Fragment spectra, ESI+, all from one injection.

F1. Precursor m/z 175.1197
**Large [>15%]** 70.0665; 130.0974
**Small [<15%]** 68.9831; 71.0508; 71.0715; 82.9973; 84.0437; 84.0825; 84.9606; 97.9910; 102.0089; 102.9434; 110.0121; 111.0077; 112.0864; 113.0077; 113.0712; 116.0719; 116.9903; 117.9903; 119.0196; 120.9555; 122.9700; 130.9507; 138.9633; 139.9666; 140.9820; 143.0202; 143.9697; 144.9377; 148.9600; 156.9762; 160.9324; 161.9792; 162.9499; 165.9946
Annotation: [M+H]+ of C6H14N4O2; best candidate, uncertain: Arginine, NC(N)=NCCCC(N)C(=O)O. Likely class: Carboxylic acids and derivatives. Elutes at 0.2 min.
Fragment ions: 70.0665 = C4H8N+ | 113.0712 = C5H9N2O+ | 116.0719 = C5H10NO2+ | 130.0974 = C5H12N3O+
Candidates for C6H14N4O2 [M+H]+, with the chance of each: Arginine, NC(N)=NCCCC(N)C(=O)O: 0.58 | not listed: 0.42

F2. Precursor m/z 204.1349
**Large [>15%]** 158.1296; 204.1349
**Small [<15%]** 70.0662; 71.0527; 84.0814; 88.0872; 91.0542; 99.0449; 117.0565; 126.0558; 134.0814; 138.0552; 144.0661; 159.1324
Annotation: Ion C8H18N3O3+, likely [M+H]+ of C8H17N3O3; structure open. Elutes at 0.4 min.
Fragment ions: 84.0814 = C5H10N+ | 88.0872 = C3H10N3+ | 99.0449 = C5H7O2+ | 134.0814 = C5H12NO3+ | 158.1296 = C7H16N3O+ | 204.1349 = C8H18N3O3+ (precursor)

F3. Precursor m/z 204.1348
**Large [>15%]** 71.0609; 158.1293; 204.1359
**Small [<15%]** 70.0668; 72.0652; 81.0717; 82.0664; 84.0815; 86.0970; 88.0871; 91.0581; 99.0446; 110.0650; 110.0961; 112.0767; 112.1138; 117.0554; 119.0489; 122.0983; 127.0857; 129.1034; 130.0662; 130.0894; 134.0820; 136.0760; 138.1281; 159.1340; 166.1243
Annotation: Ion C8H18N3O3+, likely [M+H]+ of C8H17N3O3; structure open. This scan alone may not settle the call. Elutes at 0.4 min.
Fragment ions: 70.0668 = C4H8N+ | 71.0609 = C3H7N2+ | 84.0815 = C5H10N+ | 88.0871 = C3H10N3+ | 99.0446 = C5H7O2+ | 117.0554 = C5H9O3+ | 134.0820 = C5H12NO3+ | 158.1293 = C7H16N3O+ | 204.1359 = C8H18N3O3+ (precursor)

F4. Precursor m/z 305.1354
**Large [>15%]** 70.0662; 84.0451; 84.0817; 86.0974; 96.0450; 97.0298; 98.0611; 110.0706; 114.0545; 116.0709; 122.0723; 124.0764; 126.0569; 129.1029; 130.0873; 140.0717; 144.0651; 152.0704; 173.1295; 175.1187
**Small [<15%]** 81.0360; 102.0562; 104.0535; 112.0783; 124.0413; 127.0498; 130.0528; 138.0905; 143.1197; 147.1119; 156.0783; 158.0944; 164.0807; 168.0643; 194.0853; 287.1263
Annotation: Neutral losses: C6H8O6 to 129.1029. Small ions: 116.0709 C5H10NO2+, 102.0562 C4H8NO2+, 97.0298 C5H5O2+, 86.0974 C5H12N+, 84.0817 C5H10N+, 84.0451 C4H6NO+, 70.0662 C4H8N+. Elutes at 0.5 min.

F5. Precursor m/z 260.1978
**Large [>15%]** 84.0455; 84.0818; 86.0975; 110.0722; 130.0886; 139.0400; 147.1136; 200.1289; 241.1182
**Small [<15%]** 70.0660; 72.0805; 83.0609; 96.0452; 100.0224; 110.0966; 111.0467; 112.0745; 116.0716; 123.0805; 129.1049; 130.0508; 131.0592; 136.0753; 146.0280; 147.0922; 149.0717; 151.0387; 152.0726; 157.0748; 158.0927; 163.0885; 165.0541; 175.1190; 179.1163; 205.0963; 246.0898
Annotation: Ion C12H26N3O3+, likely [M+H]+ of C12H25N3O3; structure open. Likely class: Carboxylic acids and derivatives. This scan alone may not settle the call. Elutes at 0.5 min.
Fragment ions: 70.0660 = C4H8N+ | 72.0805 = C4H10N+ | 83.0609 = C4H7N2+ | 84.0455 = C4H6NO+ | 84.0818 = C5H10N+ | 86.0975 = C5H12N+ | 96.0452 = C5H6NO+ | 110.0966 = C7H12N+ | 112.0745 = C6H10NO+ | 116.0716 = C5H10NO2+ | 123.0805 = C8H11O+ | 130.0508 = C5H8NO3+ | 131.0592 = C8H7N2+ | 136.0753 = C8H10NO+ | 139.0400 = C7H7O3+ | 147.0922 = C9H11N2+ | 147.1136 = C6H15N2O2+ | 158.0927 = C6H12N3O2+ | 179.1163 = C10H15N2O+ | 200.1289 = C10H18NO3+
Candidates for C12H25N3O3 [M+H]+, with the chance of each: Lysyl-Isoleucine, CCC(C)C(NC(=O)C(N)CCCCN)C(=O)O: 0.06 | leucyllysine, CC(C)CC(N)C(=O)NC(CCCCN)C(=O)O: 0.04 | isoleucyl-lysine, CCC(C)C(N)C(=O)NC(CCCCN)C(=O)O: 0.03 | not listed: 0.87

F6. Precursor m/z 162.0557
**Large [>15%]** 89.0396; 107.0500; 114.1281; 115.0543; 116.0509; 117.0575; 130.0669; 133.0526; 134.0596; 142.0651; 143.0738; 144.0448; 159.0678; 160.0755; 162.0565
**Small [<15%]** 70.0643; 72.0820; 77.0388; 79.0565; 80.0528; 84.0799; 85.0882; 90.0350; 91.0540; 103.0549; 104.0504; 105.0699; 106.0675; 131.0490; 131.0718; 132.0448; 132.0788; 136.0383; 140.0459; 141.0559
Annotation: Ion C9H8NO2+, likely [M+H]+ of C9H7NO2; structure open. This scan alone may not settle the call. Elutes at 0.5 min.
Fragment ions: 77.0388 = C6H5+ | 89.0396 = C7H5+ | 90.0350 = C6H4N+ | 91.0540 = C7H7+ | 103.0549 = C8H7+ | 104.0504 = C7H6N+ | 107.0500 = C7H7O+ | 116.0509 = C8H6N+ | 132.0448 = C8H6NO+ | 134.0596 = C8H8NO+ | 144.0448 = C9H6NO+
Candidates for C9H7NO2 [M+H]+, with the chance of each: Quinoline-4,8-diol, Oc1ccnc2c(O)cccc12: 0.08 | Jineol, Oc1cnc2c(O)cccc2c1: 0.05 | not listed: 0.87

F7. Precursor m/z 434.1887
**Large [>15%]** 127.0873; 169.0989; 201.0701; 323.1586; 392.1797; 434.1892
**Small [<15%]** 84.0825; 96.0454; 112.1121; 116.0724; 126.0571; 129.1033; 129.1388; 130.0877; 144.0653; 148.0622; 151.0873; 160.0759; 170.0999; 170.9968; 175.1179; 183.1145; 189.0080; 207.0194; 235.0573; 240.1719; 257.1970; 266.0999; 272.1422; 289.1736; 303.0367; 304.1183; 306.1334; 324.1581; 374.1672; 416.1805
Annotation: Ion C17H32N5O4S2+, likely [M+H]+ of C17H31N5O4S2; structure open. This scan alone may not settle the call. Elutes at 0.5 min.
Fragment ions: 96.0454 = C5H6NO+ | 112.1121 = C7H14N+ | 127.0873 = C6H11N2O+ | 129.1033 = C6H13N2O+ | 129.1388 = C7H17N2+ | 130.0877 = C6H12NO2+ | 144.0653 = C6H10NO3+ | 148.0622 = C6H6N5+ | 151.0873 = C8H11N2O+ | 160.0759 = C10H10NO+ | 169.0989 = C13H13+ | 170.9968 = C4H3N4O2S+ | 175.1179 = C6H15N4O2+ | 183.1145 = C14H15+ | 189.0080 = C4H5N4O3S+ | 240.1719 = C12H22N3O2+ | 257.1970 = C12H25N4O2+ | 272.1422 = C12H22N3O2S+ | 323.1586 = C12H27N4O2S2+ | 324.1581 = C16H26N3S2+ | 374.1672 = C15H28N5O2S2+ | 392.1797 = C15H30N5O3S2+ | 416.1805 = C17H30N5O3S2+ | 434.1892 = C17H32N5O4S2+ (precursor)

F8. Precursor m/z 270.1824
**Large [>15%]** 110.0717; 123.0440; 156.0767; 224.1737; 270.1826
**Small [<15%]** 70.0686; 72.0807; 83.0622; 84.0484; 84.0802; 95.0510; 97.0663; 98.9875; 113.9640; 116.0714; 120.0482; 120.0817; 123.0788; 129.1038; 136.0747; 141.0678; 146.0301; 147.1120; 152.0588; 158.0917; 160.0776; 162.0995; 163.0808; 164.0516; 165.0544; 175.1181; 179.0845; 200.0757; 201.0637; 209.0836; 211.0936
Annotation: Small ions: 116.0714 C5H10NO2+, 84.0802 C5H10N+. Elutes at 0.8 min.

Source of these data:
Source: Mus musculus
Acquired on: maXis
Preparation in this study: Fecal samples extracted with methanol; C18 reversed-phase UHPLC, Bruker maXis Impact, positive polarity LC-MS/MS.
Sample metadata: material: feces; extract: methanol; method: C18 RP-UHPLC, positive mode, maXis Impact
Project: SEED Mouse Fecal
